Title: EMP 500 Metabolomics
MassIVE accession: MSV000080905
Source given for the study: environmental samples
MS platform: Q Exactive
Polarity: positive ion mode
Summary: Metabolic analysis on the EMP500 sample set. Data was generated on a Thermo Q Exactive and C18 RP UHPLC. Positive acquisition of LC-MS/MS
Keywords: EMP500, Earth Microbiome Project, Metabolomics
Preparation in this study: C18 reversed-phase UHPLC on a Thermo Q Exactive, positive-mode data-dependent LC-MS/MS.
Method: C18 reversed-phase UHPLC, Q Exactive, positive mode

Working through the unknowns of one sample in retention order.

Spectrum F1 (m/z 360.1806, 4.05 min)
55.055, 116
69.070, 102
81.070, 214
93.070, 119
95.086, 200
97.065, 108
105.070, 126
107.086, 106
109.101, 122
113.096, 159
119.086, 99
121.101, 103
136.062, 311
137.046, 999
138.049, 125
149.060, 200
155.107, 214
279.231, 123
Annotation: Tentative composition C20H26NO5+. This scan alone may not settle the call. (p = 0.76).
Annotated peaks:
m/z 55.055 C4H7+
m/z 69.070 C5H9+
m/z 81.070 C6H9+
m/z 93.070 C7H9+
m/z 95.086 C7H11+
m/z 97.065 C6H9O+
m/z 105.070 C8H9+
m/z 107.086 C8H11+
m/z 109.101 C8H13+
m/z 113.096 C7H13O+
m/z 119.086 C9H11+
m/z 121.101 C9H13+
m/z 149.060 C9H9O2+
m/z 155.107 C9H15O2+

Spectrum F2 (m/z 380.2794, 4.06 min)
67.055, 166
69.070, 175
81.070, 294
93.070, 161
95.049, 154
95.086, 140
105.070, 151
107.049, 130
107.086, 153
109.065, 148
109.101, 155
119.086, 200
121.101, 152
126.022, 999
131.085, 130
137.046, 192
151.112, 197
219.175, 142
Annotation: C22H38NO4+; most likely C22H34O4 as [M+NH4]+. No structure assigned. This scan alone may not settle the call. (p = 0.83).
Annotated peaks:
m/z 67.055 C5H7+
m/z 69.070 C5H9+
m/z 81.070 C6H9+
m/z 93.070 C7H9+
m/z 95.049 C6H7O+
m/z 95.086 C7H11+
m/z 105.070 C8H9+
m/z 107.049 C7H7O+
m/z 107.086 C8H11+
m/z 109.065 C7H9O+
m/z 109.101 C8H13+
m/z 119.086 C9H11+
m/z 121.101 C9H13+
m/z 131.085 C10H11+
m/z 151.112 C10H15O+
m/z 219.175 C15H23O+ loss of C7H15NO3

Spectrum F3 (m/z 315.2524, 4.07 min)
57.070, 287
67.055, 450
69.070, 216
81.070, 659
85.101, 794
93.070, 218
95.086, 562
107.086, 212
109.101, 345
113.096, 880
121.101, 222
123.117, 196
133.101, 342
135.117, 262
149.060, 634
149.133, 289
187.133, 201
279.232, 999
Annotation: C18H35O4+; most likely C18H34O4 as [M+H]+. No structure assigned. Class: Fatty Acyls. (p = 0.90).
Annotated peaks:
m/z 57.070 C4H9+
m/z 67.055 C5H7+
m/z 69.070 C5H9+
m/z 81.070 C6H9+
m/z 85.101 C6H13+
m/z 93.070 C7H9+
m/z 95.086 C7H11+
m/z 107.086 C8H11+
m/z 109.101 C8H13+
m/z 113.096 C7H13O+
m/z 121.101 C9H13+ loss of C9H22O4
m/z 123.117 C9H15+ loss of C9H20O4
m/z 133.101 C10H13+ loss of C8H22O4
m/z 135.117 C10H15+ loss of C8H20O4
m/z 149.133 C11H17+ loss of C7H18O4
m/z 187.133 C10H19O3+ loss of C8H16O
m/z 279.232 C18H31O2+ loss of 2 H2O

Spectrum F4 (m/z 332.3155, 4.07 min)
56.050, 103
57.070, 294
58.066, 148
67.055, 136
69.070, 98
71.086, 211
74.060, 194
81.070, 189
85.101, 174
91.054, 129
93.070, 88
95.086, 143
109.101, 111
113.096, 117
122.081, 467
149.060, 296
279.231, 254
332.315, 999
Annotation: Tentative composition C19H42NO3+. This scan alone may not settle the call. (p = 0.67).
Annotated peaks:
m/z 56.050 C3H6N+
m/z 57.070 C4H9+
m/z 58.066 C3H8N+
m/z 67.055 C5H7+
m/z 69.070 C5H9+
m/z 71.086 C5H11+
m/z 74.060 C3H8NO+
m/z 81.070 C6H9+
m/z 85.101 C6H13+
m/z 91.054 C7H7+
m/z 93.070 C7H9+
m/z 95.086 C7H11+
m/z 109.101 C8H13+
m/z 113.096 C7H13O+
m/z 122.081 C4H12NO3+
m/z 332.315 C19H42NO3+ precursor

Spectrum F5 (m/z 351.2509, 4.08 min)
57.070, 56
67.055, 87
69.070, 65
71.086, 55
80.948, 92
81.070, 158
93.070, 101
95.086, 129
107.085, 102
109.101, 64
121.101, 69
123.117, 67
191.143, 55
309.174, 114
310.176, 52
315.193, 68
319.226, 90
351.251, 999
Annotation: C19H36NaO4+; most likely C19H36O4 as [M+Na]+. No structure assigned. Another ion of the same compound would help confirm this. (p = 0.89).
Annotated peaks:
m/z 57.070 C4H9+
m/z 67.055 C5H7+
m/z 69.070 C5H9+
m/z 71.086 C5H11+
m/z 81.070 C6H9+
m/z 93.070 C7H9+
m/z 95.086 C7H11+
m/z 107.085 C8H11+
m/z 109.101 C8H13+
m/z 121.101 C9H13+
m/z 123.117 C9H15+
m/z 191.143 C13H19O+ loss of C6H17NaO3
m/z 319.226 C18H32NaO3+ loss of CH4O
m/z 351.251 C19H36NaO4+ precursor

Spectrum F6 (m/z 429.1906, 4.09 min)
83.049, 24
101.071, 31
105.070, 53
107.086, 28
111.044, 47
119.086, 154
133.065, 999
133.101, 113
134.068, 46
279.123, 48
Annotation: Tentative composition C24H29O7+. (p = 0.88).
Annotated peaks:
m/z 105.070 C8H9+
m/z 111.044 C6H7O2+
m/z 119.086 C9H11+
m/z 133.065 C9H9O+
m/z 133.101 C10H13+
m/z 279.123 C15H19O5+ loss of C9H10O2

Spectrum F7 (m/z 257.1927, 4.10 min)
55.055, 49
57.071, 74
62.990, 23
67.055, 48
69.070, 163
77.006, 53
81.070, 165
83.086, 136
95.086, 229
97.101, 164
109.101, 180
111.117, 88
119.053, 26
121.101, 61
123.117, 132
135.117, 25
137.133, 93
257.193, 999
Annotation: Ranked ion formulas (unconfirmed): C15H29OS+ (97% of fragment height). If C15H29OS+: fragment formulas: 137.133 C10H17+, 135.117 C10H15+, 123.117 C9H15+, 121.101 C9H13+, 119.053 C5H11OS+, 111.117 C8H15+, 109.101 C8H13+, 97.101 C7H13+, 95.086 C7H11+, 83.086 C6H11+, 81.070 C6H9+, 77.006 C2H5OS+, 69.070 C5H9+, 67.055 C5H7+, 62.990 CH3OS+, 57.071 C4H9+, 55.055 C4H7+.

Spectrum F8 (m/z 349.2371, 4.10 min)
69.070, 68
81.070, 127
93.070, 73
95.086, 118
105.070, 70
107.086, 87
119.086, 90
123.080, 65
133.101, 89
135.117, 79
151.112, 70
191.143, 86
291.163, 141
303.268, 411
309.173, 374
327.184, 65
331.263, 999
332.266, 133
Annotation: Tentative composition C19H34NaO4+. Much of the strong signal is not assigned to this ion.
